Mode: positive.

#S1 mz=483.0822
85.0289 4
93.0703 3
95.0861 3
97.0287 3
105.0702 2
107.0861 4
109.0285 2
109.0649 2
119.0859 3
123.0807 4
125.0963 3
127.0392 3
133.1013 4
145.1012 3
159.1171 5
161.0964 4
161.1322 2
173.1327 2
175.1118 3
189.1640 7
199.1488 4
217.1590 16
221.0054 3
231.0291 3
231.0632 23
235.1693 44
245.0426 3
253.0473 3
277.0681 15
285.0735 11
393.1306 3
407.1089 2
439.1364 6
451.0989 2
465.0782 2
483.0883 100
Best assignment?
Low-mass fragments fit 173.1327 C13H17+, 159.1171 C12H15+, 145.1012 C11H13+, 133.1013 C10H13+, 127.0392 C6H7O3+, 125.0963 C8H13O+, 123.0807 C8H11O+, 119.0859 C9H11+, 109.0649 C7H9O+, 107.0861 C8H11+, 97.0287 C5H5O2+, 95.0861 C7H11+, 93.0703 C7H9+, 85.0289 C4H5O2+. Eluted at 4.2 min.

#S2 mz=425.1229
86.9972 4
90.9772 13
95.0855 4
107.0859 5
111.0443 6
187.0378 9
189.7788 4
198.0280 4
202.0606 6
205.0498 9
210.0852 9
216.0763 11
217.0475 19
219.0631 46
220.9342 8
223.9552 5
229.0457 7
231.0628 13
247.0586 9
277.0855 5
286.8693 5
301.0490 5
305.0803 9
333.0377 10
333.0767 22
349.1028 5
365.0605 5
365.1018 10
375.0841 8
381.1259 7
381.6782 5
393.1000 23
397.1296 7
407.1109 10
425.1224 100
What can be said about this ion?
Best ion formula, uncertain: C23H21O8+. A better scan would help confirm this. Eluted at 4.2 min.

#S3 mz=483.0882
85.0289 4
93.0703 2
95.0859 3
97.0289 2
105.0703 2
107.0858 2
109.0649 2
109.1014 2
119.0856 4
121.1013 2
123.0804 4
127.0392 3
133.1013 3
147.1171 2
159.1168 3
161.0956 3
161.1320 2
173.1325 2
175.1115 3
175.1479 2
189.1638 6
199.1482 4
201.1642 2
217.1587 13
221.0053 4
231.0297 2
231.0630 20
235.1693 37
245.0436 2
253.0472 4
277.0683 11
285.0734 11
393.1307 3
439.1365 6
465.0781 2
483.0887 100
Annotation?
Best ion formula, uncertain: C22H20NaO11+. This ion alone may not settle the call. Eluted at 4.2 min.

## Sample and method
Source: Stachytarpheta cayennensis
MS platform: Q Exactive
Method: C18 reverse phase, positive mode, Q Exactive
Extract: methanol-water (4:1)
Latitude and longitude as deposited: 21.62 N, 158.01 W
Material: plant
Title: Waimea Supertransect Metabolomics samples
